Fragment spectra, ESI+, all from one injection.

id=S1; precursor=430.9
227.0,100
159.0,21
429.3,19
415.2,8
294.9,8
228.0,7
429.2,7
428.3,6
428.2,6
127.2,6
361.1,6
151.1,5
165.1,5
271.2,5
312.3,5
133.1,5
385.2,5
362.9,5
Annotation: Reads as inorganic or metal-containing ion. (p = 0.80). It comes off at 693 s.

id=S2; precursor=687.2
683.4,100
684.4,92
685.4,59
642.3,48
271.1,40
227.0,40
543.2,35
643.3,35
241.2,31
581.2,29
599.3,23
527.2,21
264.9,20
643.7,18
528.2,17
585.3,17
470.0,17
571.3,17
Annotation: Ion formula probably C36H40NaO12+. It comes off at 642 s.

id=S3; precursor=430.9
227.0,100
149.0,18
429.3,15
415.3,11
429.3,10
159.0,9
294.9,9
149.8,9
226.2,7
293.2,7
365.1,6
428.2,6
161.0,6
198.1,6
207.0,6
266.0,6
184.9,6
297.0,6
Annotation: Reads as inorganic or metal-containing ion. A better scan would help confirm this. (p = 0.75). It comes off at 662 s.

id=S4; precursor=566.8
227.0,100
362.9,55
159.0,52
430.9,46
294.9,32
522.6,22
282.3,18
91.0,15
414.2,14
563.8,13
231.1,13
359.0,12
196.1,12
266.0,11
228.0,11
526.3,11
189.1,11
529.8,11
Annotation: Reads as inorganic or metal-containing ion. A better scan would help confirm this. (p = 0.63). It comes off at 695 s.

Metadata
Species: Cyanobacteria
Mass spectrometer: maXis
Preparation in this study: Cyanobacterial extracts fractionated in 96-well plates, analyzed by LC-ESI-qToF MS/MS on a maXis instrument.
Sample metadata: method: LC-ESI-qToF MS/MS, maXis
Dataset: Cyanobacteria
Repository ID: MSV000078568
